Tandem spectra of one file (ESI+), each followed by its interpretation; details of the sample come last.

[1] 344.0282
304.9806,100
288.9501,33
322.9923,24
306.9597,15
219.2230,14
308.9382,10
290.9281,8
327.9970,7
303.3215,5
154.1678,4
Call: Reads as inorganic or metal-containing ion. Confidence 0.80. It comes off at 7.4 min.

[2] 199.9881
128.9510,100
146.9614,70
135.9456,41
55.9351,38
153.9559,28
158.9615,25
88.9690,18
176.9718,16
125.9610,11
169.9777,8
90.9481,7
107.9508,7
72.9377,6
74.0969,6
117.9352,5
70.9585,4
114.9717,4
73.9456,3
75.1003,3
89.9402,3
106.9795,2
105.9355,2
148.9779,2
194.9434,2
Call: Reads as inorganic or metal-containing ion. Confidence 0.80. It comes off at 7.4 min.

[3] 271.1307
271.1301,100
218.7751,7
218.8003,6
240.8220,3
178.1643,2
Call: Best ion formula, uncertain: C15H20NaO3+. It comes off at 7.4 min.

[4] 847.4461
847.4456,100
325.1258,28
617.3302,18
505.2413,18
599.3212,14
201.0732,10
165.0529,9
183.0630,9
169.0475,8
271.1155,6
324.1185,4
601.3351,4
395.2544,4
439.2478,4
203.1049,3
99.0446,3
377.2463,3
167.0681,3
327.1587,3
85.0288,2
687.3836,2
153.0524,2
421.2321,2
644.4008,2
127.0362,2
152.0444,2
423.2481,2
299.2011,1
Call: Tentatively CCC1C=C(C)C(O)CC=CC=C(COC2OC(C)C(O)C(O)C2OC)C(=O)OC(C(C)O)CC=C(C)C=C(C)C1OC1OC(C)(C)C(OC(=O)C(C)C)C(O)C1O or a related isomer (C43H68O15, [M+Na]+). Confidence 0.55. It comes off at 7.5 min.
Peak formulas, by exact mass: m/z 847.4456 C43H68NaO15+ precursor; m/z 617.3302 C32H50NaO10+; m/z 601.3351 C32H50NaO9+; m/z 505.2413 C25H38NaO9+; m/z 439.2478 C27H35O5+; m/z 377.2463 C24H34NaO2+; m/z 327.1587 C20H23O4+; m/z 325.1258 C14H22NaO7+; m/z 324.1185 C14H21NaO7+•; m/z 299.2011 C20H27O2+; m/z 271.1155 C11H20NaO6+; m/z 203.1049 C11H16NaO2+; m/z 201.0732 C7H14NaO5+; m/z 183.0630 C7H12NaO4+; m/z 169.0475 C6H10NaO4+; m/z 167.0681 C7H12NaO3+; m/z 165.0529 C7H10NaO3+; m/z 153.0524 C6H10NaO3+; m/z 127.0362 C4H8NaO3+; m/z 99.0446 C5H7O2+; m/z 85.0288 C4H5O2+
Structure candidates for C43H68O15 [M+Na]+, most likely first: CCC1C=C(C)C(O)CC=CC=C(COC2OC(C)C(O)C(O)C2OC)C(=O)OC(C(C)O)CC=C(C)C=C(C)C1OC1OC(C)(C)C(OC(=O)C(C)C)C(O)C1O (55%); something else (45%)

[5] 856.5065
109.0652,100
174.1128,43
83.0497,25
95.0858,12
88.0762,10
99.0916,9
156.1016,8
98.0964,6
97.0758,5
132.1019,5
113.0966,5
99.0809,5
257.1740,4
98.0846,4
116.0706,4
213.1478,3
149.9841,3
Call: Tentatively CCCC(=O)OC1CC(=O)OC(C)CC=CC=CC(O)C(C)CC(CC=O)C(OC2OC(C)C(OC3CC(C)(O)C(OC(=O)CC(C)C)C(C)O3)C(N(C)C)C2O)C1OC or a related isomer (C44H73NO15, [M+H]+). Class: Carboxylic acids and derivatives. Confidence 0.53. It comes off at 7.5 min.
Peak formulas, by exact mass: m/z 174.1128 C8H16NO3+; m/z 156.1016 C8H14NO2+; m/z 132.1019 C6H14NO2+; m/z 113.0966 C7H13O+; m/z 109.0652 C7H9O+; m/z 99.0809 C6H11O+; m/z 98.0964 C6H12N+; m/z 95.0858 C7H11+; m/z 88.0762 C4H10NO+; m/z 83.0497 C5H7O+

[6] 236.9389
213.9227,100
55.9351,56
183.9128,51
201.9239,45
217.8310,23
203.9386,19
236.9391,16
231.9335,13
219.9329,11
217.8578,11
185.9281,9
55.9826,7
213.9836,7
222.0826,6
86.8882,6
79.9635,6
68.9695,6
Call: Reads as inorganic or metal-containing ion. Confidence 0.80. It comes off at 7.5 min.

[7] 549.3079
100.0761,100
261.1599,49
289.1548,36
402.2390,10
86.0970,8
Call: Best ion formula, uncertain: C31H41N4O5+. Confidence 0.76. It comes off at 7.6 min.
Peak formulas, by exact mass: m/z 402.2390 C22H32N3O4+; m/z 289.1548 C16H21N2O3+; m/z 261.1599 C15H21N2O2+; m/z 100.0761 C5H10NO+; m/z 86.0970 C5H12N+
Structure candidates for C31H42N4O6 [M+H-H2O]+, most likely first: CC(C)CC(NC(=O)C(CCc1ccccc1)NC(=O)CN1CCOCC1)C(=O)NC(Cc1ccccc1)C(=O)O (21%); something else (79%)

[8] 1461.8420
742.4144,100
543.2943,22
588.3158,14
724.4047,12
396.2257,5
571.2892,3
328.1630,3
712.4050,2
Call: Best ion formula, uncertain: C80H114N10NaO14+. Some main peaks are unassigned, so the spectrum may be mixed. It comes off at 7.6 min.

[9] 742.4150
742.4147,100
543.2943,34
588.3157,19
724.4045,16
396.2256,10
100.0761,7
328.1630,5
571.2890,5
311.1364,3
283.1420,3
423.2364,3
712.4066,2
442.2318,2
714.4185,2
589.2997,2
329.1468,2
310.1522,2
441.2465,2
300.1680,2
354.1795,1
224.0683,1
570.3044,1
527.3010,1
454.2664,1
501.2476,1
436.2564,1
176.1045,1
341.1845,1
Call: Likely Carfilzomib, CC(C)CC(NC(=O)C(CCc1ccccc1)NC(=O)CN1CCOCC1)C(=O)NC(Cc1ccccc1)C(=O)NC(CC(C)C)C(=O)C1(C)CO1 or a close isomer (C40H57N5O7, [M+Na]+). Confidence 0.75. It comes off at 7.6 min.
Peak formulas, by exact mass: m/z 742.4147 C40H57N5NaO7+ precursor; m/z 724.4045 C40H55N5NaO6+; m/z 712.4066 C39H55N5NaO6+; m/z 589.2997 C31H42N4NaO6+; m/z 588.3157 C31H43N5NaO5+; m/z 571.2890 C31H40N4NaO5+; m/z 543.2943 C30H40N4NaO4+; m/z 441.2465 C22H34N4NaO4+; m/z 283.1420 C15H20N2NaO2+; m/z 100.0761 C5H10NO+
Structure candidates for C40H57N5O7 [M+Na]+, most likely first: Carfilzomib, CC(C)CC(NC(=O)C(CCc1ccccc1)NC(=O)CN1CCOCC1)C(=O)NC(Cc1ccccc1)C(=O)NC(CC(C)C)C(=O)C1(C)CO1 (75%); something else (25%)

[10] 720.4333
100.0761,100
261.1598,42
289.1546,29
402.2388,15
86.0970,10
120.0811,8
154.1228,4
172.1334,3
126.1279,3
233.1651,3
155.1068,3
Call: Likely Carfilzomib, CC(C)CC(NC(=O)C(CCc1ccccc1)NC(=O)CN1CCOCC1)C(=O)NC(Cc1ccccc1)C(=O)NC(CC(C)C)C(=O)C1(C)CO1 or a close isomer (C40H57N5O7, [M+H]+). Confidence 0.80. It comes off at 7.7 min.
Peak formulas, by exact mass: m/z 402.2388 C22H32N3O4+; m/z 289.1546 C16H21N2O3+; m/z 261.1598 C15H21N2O2+; m/z 154.1228 C9H16NO+; m/z 120.0811 C8H10N+; m/z 100.0761 C5H10NO+; m/z 86.0970 C5H12N+
Structure candidates for C40H57N5O7 [M+H]+, most likely first: Carfilzomib, CC(C)CC(NC(=O)C(CCc1ccccc1)NC(=O)CN1CCOCC1)C(=O)NC(Cc1ccccc1)C(=O)NC(CC(C)C)C(=O)C1(C)CO1 (80%); something else (20%)

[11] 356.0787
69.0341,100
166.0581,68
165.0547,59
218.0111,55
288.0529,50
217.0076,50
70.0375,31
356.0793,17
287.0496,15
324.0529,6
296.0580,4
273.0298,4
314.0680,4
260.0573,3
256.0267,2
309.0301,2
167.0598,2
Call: Reads as metal adduct ion. Confidence 0.51. It comes off at 7.7 min.

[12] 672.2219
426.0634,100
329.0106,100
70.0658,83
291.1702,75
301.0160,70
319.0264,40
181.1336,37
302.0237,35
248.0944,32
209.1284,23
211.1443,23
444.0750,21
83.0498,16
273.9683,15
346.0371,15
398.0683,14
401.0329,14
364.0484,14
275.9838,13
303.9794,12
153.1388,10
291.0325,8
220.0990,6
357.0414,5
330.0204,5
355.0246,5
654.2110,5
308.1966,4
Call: Small ions: 153.1388 C9H17N2+, 83.0498 C5H7O+, 70.0658 C4H8N+. Candidate ion formulas, none certain: C32H38N3O11S+ 0.24. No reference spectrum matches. It comes off at 7.7 min.

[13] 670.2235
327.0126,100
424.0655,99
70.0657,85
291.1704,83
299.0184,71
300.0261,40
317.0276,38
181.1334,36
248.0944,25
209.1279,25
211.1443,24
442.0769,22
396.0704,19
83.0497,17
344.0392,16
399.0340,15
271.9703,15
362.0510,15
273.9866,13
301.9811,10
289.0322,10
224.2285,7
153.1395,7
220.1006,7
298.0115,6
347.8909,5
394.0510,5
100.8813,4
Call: Tentatively CC(C)CC1C(=O)N2CCCC2C2(O)OC(NC(=O)C3(O)C=C4c5cccc6[nH]c(Br)c(c56)CC4N(C)C3)(C(C)C)C(=O)N12 or a related isomer (C32H40BrN5O6, [M+H]+). Confidence 0.52. It comes off at 7.7 min.
Peak formulas, by exact mass: m/z 442.0769 C21H21BrN3O3+; m/z 424.0655 C21H19BrN3O2+; m/z 399.0340 C19H16BrN2O3+; m/z 396.0704 C20H19BrN3O+; m/z 394.0510 C15H17BrN5O3+; m/z 362.0510 C16H17BrN3O2+; m/z 344.0392 C16H15BrN3O+; m/z 327.0126 C16H12BrN2O+; m/z 317.0276 C13H12BrN5+•; m/z 301.9811 C14H9BrNO2+; m/z 299.0184 C15H12BrN2+; m/z 291.1704 C16H23N2O3+; m/z 273.9866 C13H9BrNO+; m/z 271.9703 C13H7BrNO+; m/z 248.0944 C14H10N5+; m/z 211.1443 C11H19N2O2+; m/z 209.1279 C11H17N2O2+; m/z 181.1334 C10H17N2O+; m/z 153.1395 C9H17N2+; m/z 83.0497 C5H7O+; m/z 70.0657 C4H8N+
Structure candidates for C32H40BrN5O6 [M+H]+, most likely first: CC(C)CC1C(=O)N2CCCC2C2(O)OC(NC(=O)C3(O)C=C4c5cccc6[nH]c(Br)c(c56)CC4N(C)C3)(C(C)C)C(=O)N12 (26%); CCC(C)C1C(=O)N2CCCC2C2(O)OC(NC(=O)C3(O)C=C4c5cccc6[nH]c(Br)c(c56)CC4N(C)C3)(C(C)C)C(=O)N12 (in silico) (6%); something else (68%)

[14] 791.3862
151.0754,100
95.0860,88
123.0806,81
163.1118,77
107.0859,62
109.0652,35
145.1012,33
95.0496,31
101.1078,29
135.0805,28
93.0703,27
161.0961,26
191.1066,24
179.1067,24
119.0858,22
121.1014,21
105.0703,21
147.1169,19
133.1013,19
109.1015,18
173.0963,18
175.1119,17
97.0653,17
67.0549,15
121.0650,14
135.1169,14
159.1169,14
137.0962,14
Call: Tentatively COC1C=COC2(C)Oc3c(C)c(O)c4c(O)c(c5c(c4c3C2=O)=NC2(CCNCC2)N=5)NC(=O)C(C)=CC=CC(C)C(O)C(C)C(O)C(C)C(OC(C)=O)C1C or a related isomer (C42H54N4O11, [M+H]+). Confidence 0.52. It comes off at 7.7 min.
Peak formulas, by exact mass: m/z 191.1066 C12H15O2+; m/z 179.1067 C11H15O2+; m/z 175.1119 C12H15O+; m/z 173.0963 C12H13O+; m/z 163.1118 C11H15O+; m/z 161.0961 C11H13O+; m/z 159.1169 C12H15+; m/z 151.0754 C9H11O2+; m/z 147.1169 C11H15+; m/z 145.1012 C11H13+; m/z 137.0962 C9H13O+; m/z 135.1169 C10H15+; m/z 135.0805 C9H11O+; m/z 133.1013 C10H13+; m/z 123.0806 C8H11O+; m/z 121.1014 C9H13+; m/z 121.0650 C8H9O+; m/z 119.0858 C9H11+; m/z 109.1015 C8H13+; m/z 109.0652 C7H9O+; m/z 107.0859 C8H11+; m/z 105.0703 C8H9+; m/z 101.1078 C5H13N2+; m/z 97.0653 C6H9O+; m/z 95.0860 C7H11+; m/z 95.0496 C6H7O+; m/z 93.0703 C7H9+; m/z 67.0549 C5H7+

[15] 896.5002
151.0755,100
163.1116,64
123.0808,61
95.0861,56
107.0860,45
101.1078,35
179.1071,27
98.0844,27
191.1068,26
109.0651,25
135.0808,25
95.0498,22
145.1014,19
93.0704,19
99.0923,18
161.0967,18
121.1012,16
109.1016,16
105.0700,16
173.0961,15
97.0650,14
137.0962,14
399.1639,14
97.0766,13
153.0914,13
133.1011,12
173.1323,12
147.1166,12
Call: Small ions: 173.1323 C13H17+, 163.1116 C11H15O+, 153.0914 C9H13O2+, 147.1166 C11H15+, 145.1014 C11H13+, 137.0962 C9H13O+, 135.0808 C9H11O+, 133.1011 C10H13+, 123.0808 C8H11O+, 121.1012 C9H13+, 109.1016 C8H13+, 109.0651 C7H9O+, 107.0860 C8H11+, 105.0700 C8H9+, 101.1078 C5H13N2+, 99.0923 C5H11N2+, 97.0766 C5H9N2+, 97.0650 C6H9O+, 95.0861 C7H11+, 95.0498 C6H7O+, 93.0704 C7H9+. No confident formula. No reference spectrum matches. It comes off at 7.7 min.

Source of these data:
MS platform: Q Exactive HF
Preparation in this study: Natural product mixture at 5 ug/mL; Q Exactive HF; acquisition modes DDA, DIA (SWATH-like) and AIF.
Material: mixture of natural product standards
Run type: standard
Method: data-dependent acquisition (DDA), Q Exactive HF
Dose: 5 ug/mL
Project: DDA, DIA and AIF comparison of a mixture of Natural Products.
